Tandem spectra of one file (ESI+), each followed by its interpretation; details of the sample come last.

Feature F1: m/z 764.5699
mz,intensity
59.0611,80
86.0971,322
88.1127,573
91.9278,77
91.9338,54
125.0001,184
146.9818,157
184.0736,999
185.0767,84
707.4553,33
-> Low-mass fragments fit 88.1127 C5H14N+, 86.0971 C5H12N+, 59.0611 C2H7N2+. Eluted at 12.1 min.

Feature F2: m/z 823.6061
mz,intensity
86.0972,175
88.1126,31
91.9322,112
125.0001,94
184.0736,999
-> Ion formula probably C47H85NO8P+. Eluted at 12.0 min.

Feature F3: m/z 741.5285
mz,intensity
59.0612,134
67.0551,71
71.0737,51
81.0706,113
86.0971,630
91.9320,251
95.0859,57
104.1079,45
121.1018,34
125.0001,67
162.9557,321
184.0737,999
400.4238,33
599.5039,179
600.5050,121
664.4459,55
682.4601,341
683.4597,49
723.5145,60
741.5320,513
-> Mass differences fit C3H9N to 682.4601. Low-mass fragments fit 95.0859 C7H11+, 86.0971 C5H12N+, 81.0706 C6H9+, 67.0551 C5H7+, 59.0612 C2H7N2+. Eluted at 12.1 min.

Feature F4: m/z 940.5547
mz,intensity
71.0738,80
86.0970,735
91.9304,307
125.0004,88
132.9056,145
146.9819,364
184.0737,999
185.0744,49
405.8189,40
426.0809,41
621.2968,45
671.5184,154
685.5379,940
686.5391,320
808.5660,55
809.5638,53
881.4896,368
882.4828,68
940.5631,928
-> Mass differences fit C3H9N to 881.4896. Low-mass fragments fit 86.0970 C5H12N+. Eluted at 12.1 min.

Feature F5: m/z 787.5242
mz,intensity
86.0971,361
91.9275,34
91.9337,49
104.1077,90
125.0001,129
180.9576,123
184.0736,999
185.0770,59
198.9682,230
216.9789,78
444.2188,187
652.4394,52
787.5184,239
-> Low-mass fragments fit 104.1077 C5H14NO+, 86.0971 C5H12N+. Eluted at 12.2 min.

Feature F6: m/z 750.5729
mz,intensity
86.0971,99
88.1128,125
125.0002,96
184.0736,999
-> Low-mass fragments fit 88.1128 C5H14N+, 86.0971 C5H12N+. Eluted at 12.1 min.

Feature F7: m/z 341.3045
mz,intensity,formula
51.0462,42,
57.0343,62,C3H5O+
57.0707,364,C4H9+
62.0851,44,
69.0709,70,C5H9+
71.0862,225,C5H11+
81.0707,74,C6H9+
83.0862,78,C6H11+
85.1019,221,C6H13+
91.9307,410,
95.0861,73,C7H11+
97.1016,114,C7H13+
109.1012,64,C8H13+
123.1168,51,C9H15+
131.1615,48,
283.2624,62,C18H35O2+ (loss of C3H6O)
299.2572,81,C18H35O3+ (loss of C3H6)
301.1417,560,
341.3051,999,precursor
-> Ion formula C21H41O3+; adduct and structure open. Likely class: Glycerolipids. Eluted at 12.2 min.

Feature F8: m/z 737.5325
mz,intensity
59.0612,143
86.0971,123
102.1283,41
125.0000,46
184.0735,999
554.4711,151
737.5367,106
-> Low-mass fragments fit 86.0971 C5H12N+, 59.0612 C2H7N2+. Eluted at 12.0 min.

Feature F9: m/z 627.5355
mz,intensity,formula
55.0551,77,C4H7+
57.0707,399,C4H9+
67.0550,359,C5H7+
69.0705,192,C5H9+
71.0863,396,C5H11+
73.0292,119,C3H5O2+
79.0550,249,C6H7+
81.0706,378,C6H9+
83.0862,174,C6H11+
85.1018,227,C6H13+
91.0549,515,C7H7+
91.9282,112,
91.9343,47,
93.0703,257,C7H9+
95.0861,472,C7H11+
97.1017,156,C7H13+
105.0705,240,C8H9+
107.0862,96,C8H11+
109.1014,169,C8H13+
117.0706,97,C9H9+
119.0859,247,C9H11+
123.1174,80,C9H15+
131.0859,90,C10H11+
133.1013,171,C10H13+
203.1804,79,C15H23+
341.3050,687,C21H41O3+
342.3101,106,
627.5365,999,precursor
-> Ion formula probably C41H71O4+. Eluted at 12.1 min.

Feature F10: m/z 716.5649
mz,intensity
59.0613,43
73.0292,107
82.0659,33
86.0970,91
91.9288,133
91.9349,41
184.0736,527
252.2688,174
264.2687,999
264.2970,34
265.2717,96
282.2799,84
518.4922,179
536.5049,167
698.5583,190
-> Mass differences fit H2O to 698.5583, C6H12O6 to 536.5049. Low-mass fragments fit 86.0970 C5H12N+, 73.0292 C3H5O2+. Formula candidates: C38H79NNaO9+, score 0.13; C47H74NO4+, score 0.12. Eluted at 12.2 min.

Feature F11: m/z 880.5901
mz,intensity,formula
67.0550,42,C5H7+
69.0706,50,C5H9+
81.0706,43,C6H9+
83.0863,57,C6H11+
86.0971,222,
95.0863,74,C7H11+
125.0000,93,C2H6O4P+
184.0736,999,
185.0772,57,
603.5354,252,C39H71O4+
604.5403,85,
-> Ion formula C45H87NO13P+; adduct and structure open. Likely class: Glycerophospholipids. This scan alone may not settle the call. Eluted at 12.2 min.

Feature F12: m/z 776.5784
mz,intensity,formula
60.0816,34,
86.0971,183,C5H12N+
91.9318,30,
125.0001,100,C2H6O4P+
184.0736,999,
185.0766,31,
776.5793,99,precursor
-> Ion C42H83NO9P+, likely [M+H]+ of C42H82NO9P; structure open. Likely class: Glycerophospholipids. Eluted at 12.3 min.

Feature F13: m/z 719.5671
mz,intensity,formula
60.0815,43,C3H10N+
86.0971,170,C5H12N+
91.9312,71,
125.0003,87,C2H6O4P+
184.0735,999,
719.5658,130,precursor
-> Ion C39H80N2O7P+, likely [M+H]+ of C39H79N2O7P; structure open. Eluted at 12.3 min.

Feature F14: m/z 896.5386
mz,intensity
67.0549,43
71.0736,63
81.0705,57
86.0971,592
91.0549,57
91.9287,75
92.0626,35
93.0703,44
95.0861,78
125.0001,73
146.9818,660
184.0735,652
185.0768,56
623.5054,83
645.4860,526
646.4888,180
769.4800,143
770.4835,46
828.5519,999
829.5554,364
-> Low-mass fragments fit 95.0861 C7H11+, 91.0549 C7H7+, 86.0971 C5H12N+, 81.0705 C6H9+. Eluted at 12.0 min.

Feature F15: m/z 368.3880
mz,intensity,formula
57.0706,31,C4H9+
59.0611,14,
60.0453,204,C2H6NO+
71.0863,22,C5H11+
85.1016,25,C6H13+
91.9281,33,
335.1850,14,
368.3882,999,precursor
-> [M+H]+ of C24H49NO; a weak lead is N-docosylacetamide, CCCCCCCCCCCCCCCCCCCCCCNC(C)=O or something close to it. Likely class: Carboxylic acids and derivatives. Eluted at 12.1 min.
Candidates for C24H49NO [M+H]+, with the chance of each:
  N-docosylacetamide, CCCCCCCCCCCCCCCCCCCCCCNC(C)=O, p=0.55
  other, p=0.45

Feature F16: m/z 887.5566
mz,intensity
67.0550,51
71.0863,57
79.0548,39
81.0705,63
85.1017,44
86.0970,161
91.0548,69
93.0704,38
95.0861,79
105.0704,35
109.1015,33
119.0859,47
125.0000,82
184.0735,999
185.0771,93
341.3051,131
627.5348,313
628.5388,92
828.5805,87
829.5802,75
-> Low-mass fragments fit 95.0861 C7H11+, 91.0548 C7H7+, 86.0970 C5H12N+, 81.0705 C6H9+, 71.0863 C5H11+, 67.0550 C5H7+. Eluted at 12.2 min.

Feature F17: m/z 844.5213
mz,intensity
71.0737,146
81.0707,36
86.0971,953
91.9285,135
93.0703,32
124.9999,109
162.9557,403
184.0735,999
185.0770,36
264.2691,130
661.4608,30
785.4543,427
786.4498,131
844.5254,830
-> Mass differences fit C3H9N to 785.4543. Low-mass fragments fit 86.0971 C5H12N+. Eluted at 12.0 min.

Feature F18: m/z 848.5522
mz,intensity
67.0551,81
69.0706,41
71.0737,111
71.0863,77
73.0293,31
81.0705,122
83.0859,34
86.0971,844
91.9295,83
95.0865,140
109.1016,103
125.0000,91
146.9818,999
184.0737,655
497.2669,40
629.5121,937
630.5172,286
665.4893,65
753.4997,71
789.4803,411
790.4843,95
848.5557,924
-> Mass differences fit C3H9N to 789.4803. Low-mass fragments fit 109.1016 C8H13+, 95.0865 C7H11+, 86.0971 C5H12N+, 81.0705 C6H9+, 71.0863 C5H11+, 67.0551 C5H7+. Eluted at 12.2 min.

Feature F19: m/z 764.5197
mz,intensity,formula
57.0707,131,C4H9+
67.0550,190,C5H7+
69.0706,61,C5H9+
71.0863,140,C5H11+
79.0550,156,C6H7+
81.0706,164,C6H9+
83.0862,75,C6H11+
85.1019,112,C6H13+
86.0971,136,C5H12N+
91.0548,205,C7H7+
93.0704,152,C7H9+
95.0862,203,C7H11+
105.0704,112,C8H9+
107.0860,39,
109.1016,86,C8H13+
117.0702,86,C9H9+
119.0859,79,C9H11+
125.0002,72,C2H6O4P+
131.0858,102,C10H11+
133.1009,36,
145.1012,53,C11H13+
184.0735,809,
185.0771,93,
186.0777,44,
313.2741,41,C19H37O3+
623.5040,999,
624.5078,301,
706.5339,62,
-> Ion formula C43H75NO8P+; adduct and structure open. Likely class: Glycerophospholipids. Eluted at 12.2 min.

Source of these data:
Source: Homo sapiens
Instrument: Q-Exactive
Preparation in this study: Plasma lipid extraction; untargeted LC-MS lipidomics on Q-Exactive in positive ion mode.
Clinical group: normal control
Method: positive mode LC-MS, Q-Exactive
Material: plasma
Dataset: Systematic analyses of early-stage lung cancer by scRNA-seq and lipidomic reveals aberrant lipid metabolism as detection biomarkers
